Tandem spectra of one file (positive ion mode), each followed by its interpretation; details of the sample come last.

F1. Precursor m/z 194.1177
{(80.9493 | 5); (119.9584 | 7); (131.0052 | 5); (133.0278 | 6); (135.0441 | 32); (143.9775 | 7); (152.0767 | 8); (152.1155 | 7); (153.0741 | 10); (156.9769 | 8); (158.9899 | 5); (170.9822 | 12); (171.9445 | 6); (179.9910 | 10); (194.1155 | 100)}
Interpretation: Ion formula probably C11H16NO2+. Eluted at 10.3 min.

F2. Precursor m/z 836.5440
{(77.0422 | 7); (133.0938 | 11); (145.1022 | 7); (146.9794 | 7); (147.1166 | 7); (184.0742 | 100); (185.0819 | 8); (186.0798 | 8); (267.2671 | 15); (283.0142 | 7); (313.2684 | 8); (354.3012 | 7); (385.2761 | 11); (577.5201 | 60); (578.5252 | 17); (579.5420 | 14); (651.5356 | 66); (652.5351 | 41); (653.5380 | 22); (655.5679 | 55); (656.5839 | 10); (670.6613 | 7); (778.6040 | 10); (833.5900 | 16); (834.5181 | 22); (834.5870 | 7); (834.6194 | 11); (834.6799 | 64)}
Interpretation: Likely the lipid PS 40:6 (C46H78NO10P, [M+H]+). Eluted at 11.0 min.

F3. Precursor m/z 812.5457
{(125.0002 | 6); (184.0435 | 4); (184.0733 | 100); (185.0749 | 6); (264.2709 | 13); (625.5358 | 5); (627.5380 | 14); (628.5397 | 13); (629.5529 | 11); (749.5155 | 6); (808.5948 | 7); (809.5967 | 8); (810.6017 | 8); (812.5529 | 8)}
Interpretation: Tentatively the lipid PS 38:4 (C44H78NO10P, [M+H]+). Confidence 0.64. Eluted at 9.7 min.
Fragment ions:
  628.5397 = C37H75NO4P+ (loss of C7H4O6)
  625.5358 = C38H73O6+ (loss of C6H6NO4P)
  184.0733 = C5H15NO4P+
  184.0435 = C4H10NO7+
  125.0002 = C2H6O4P+

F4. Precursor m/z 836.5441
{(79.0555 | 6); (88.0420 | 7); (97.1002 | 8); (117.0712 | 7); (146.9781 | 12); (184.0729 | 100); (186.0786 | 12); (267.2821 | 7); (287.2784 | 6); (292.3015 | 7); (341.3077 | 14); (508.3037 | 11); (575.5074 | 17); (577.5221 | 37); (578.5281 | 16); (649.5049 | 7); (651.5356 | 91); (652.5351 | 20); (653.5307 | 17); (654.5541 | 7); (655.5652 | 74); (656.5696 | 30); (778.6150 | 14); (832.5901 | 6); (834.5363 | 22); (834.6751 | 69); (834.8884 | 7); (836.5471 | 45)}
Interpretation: Likely formula C46H78NO10P ([M+H]+, ion C46H79NO10P+). Likely class: Glycerophospholipids. Confidence 0.74. Eluted at 11.1 min.
Fragment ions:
  836.5471 = C46H79NO10P+ precursor
  655.5652 = C43H75O4+ (loss of C3H4NO6P)
  653.5307 = C39H73O7+ (loss of C7H6NO3P)
  577.5221 = C40H67NO+•
  508.3037 = C24H47NO8P+
  341.3077 = C24H39N+•
  184.0729 = C5H15NO4P+
  146.9781 = C3HNO6+•
  97.1002 = C7H13+

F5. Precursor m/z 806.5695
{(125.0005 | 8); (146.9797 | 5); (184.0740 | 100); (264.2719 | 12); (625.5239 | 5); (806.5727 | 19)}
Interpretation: Likely formula C46H80NO8P ([M+H]+, ion C46H81NO8P+). Likely class: Glycerophospholipids. Confidence 0.89. Eluted at 11.2 min.
Fragment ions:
  806.5727 = C46H81NO8P+ precursor
  125.0005 = C2H6O4P+

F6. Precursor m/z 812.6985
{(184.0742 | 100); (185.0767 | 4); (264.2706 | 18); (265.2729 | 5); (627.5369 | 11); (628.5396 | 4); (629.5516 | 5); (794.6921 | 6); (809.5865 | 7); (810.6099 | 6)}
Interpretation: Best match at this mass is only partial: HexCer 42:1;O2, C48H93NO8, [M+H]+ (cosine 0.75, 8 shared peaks). No confident formula. Eluted at 10.8 min.

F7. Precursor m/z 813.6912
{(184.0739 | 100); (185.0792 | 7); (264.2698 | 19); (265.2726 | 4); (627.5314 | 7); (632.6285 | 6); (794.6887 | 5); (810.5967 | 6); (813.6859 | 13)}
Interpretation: Likely formula C47H93N2O6P ([M+H]+, ion C47H94N2O6P+). Likely class: Sphingolipids. Confidence 0.89. Eluted at 11.1 min.
Fragment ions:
  813.6859 = C47H94N2O6P+ precursor
  632.6285 = C42H82NO2+ (loss of C5H12NO4P)

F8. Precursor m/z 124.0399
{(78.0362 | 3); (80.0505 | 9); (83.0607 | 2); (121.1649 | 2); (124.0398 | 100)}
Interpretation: Composition C6H6NO2+; not identified further. A better scan would help confirm this. Eluted at 10.9 min.

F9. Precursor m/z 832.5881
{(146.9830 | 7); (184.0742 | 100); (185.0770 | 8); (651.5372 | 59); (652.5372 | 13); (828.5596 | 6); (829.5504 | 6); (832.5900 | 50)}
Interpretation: Likely formula C48H82NO8P ([M+H]+, ion C48H83NO8P+). Confidence 0.83. Eluted at 11.5 min.
Fragment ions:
  832.5900 = C48H83NO8P+ precursor
  184.0742 = C12H10NO+
  146.9830 = C4H4O4P+

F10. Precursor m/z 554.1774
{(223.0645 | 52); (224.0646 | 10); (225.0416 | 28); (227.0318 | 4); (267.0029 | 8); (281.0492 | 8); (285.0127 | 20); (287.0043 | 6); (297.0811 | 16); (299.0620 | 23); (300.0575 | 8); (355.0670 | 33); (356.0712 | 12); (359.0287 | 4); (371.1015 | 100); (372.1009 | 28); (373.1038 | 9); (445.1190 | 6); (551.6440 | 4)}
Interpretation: Reads as siloxane background ion. Confidence 0.95. Eluted at 11.0 min.

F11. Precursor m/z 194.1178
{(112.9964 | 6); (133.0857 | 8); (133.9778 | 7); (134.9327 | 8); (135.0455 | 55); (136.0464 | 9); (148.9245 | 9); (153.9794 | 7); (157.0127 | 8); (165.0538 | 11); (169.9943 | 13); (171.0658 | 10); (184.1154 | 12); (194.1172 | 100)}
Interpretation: Ion formula probably C11H16NO2+. Eluted at 9.6 min.

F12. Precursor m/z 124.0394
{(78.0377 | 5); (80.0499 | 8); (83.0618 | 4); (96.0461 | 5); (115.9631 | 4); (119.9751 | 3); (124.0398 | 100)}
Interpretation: Ion formula probably C6H6NO2+. A better scan would help confirm this. Eluted at 10.7 min.

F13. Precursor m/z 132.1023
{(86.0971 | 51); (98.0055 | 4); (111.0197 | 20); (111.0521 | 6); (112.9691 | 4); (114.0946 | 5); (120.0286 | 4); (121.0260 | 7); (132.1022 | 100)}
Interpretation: [M+H]+ of C6H13NO2; a weak lead is Leucine, CC(C)CC(N)C(=O)O or something close to it. Likely class: Carboxylic acids and derivatives. Confidence 0.60. Eluted at 10.9 min.
Possible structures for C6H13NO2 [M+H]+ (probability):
  Leucine, CC(C)CC(N)C(=O)O, p=0.60
  Isoleucine, CCC(C)C(N)C(=O)O, p=0.08
  not listed, p=0.32
Fragment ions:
  132.1022 = C6H14NO2+ precursor
  86.0971 = C5H12N+ (loss of CH2O2)

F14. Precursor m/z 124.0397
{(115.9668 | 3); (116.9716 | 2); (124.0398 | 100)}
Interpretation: Ion formula probably C6H6NO2+. Eluted at 11.0 min.

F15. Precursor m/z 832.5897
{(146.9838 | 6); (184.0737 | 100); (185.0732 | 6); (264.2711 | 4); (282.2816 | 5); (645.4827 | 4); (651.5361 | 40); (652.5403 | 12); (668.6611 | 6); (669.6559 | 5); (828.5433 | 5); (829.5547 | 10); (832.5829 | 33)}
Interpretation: Likely the lipid PC 40:7 (C48H82NO8P, [M+H]+). Confidence 0.74. Eluted at 11.5 min.
Fragment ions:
  832.5829 = C48H83NO8P+ precursor
  645.4827 = C36H70O7P+ (loss of C12H13NO)
  146.9838 = C4H4O4P+

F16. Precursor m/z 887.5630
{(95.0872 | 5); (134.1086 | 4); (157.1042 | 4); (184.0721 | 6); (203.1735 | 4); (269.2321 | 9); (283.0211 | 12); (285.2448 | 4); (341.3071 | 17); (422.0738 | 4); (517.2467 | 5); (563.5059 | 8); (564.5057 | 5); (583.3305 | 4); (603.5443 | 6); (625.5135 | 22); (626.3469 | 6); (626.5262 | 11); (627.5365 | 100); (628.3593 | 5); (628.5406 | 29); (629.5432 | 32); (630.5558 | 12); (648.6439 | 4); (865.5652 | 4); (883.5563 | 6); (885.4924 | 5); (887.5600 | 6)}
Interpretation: Likely formula C47H83O13P ([M+H]+, ion C47H84O13P+). Confidence 0.74. Eluted at 9.6 min.
Fragment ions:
  887.5600 = C47H84O13P+ precursor
  630.5558 = C41H74O4+•
  627.5365 = C41H71O4+
  626.5262 = C41H70O4+•

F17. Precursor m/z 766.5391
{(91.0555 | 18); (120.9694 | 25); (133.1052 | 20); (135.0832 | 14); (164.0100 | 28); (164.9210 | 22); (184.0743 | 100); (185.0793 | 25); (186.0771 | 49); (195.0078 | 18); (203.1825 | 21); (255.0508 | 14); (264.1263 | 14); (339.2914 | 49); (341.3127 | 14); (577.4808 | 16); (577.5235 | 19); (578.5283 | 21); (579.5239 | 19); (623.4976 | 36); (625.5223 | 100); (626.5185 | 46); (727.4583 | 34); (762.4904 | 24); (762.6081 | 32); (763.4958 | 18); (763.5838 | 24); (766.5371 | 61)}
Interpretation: Ion formula probably C43H77NO8P+. Eluted at 11.1 min.

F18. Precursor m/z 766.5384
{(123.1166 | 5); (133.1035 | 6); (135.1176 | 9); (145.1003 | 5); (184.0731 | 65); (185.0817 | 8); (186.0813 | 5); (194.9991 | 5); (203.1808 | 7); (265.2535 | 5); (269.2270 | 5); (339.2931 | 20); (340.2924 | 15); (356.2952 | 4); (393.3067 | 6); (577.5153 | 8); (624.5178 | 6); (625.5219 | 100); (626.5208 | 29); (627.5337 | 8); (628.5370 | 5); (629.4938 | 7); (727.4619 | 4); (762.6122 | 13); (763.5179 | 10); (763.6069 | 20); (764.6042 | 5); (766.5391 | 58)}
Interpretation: Composition C43H77NO8P+; not identified further. Eluted at 11.1 min.

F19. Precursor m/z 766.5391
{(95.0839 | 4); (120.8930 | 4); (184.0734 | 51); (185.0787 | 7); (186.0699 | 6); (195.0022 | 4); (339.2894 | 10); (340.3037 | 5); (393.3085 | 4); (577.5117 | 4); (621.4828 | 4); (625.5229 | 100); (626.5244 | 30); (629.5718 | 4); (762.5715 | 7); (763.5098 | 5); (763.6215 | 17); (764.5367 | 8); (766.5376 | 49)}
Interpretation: Composition C43H77NO8P+; not identified further. Eluted at 11.1 min.

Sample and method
Acquired on: maXis
Sample metadata: run type: pooled QC
Project: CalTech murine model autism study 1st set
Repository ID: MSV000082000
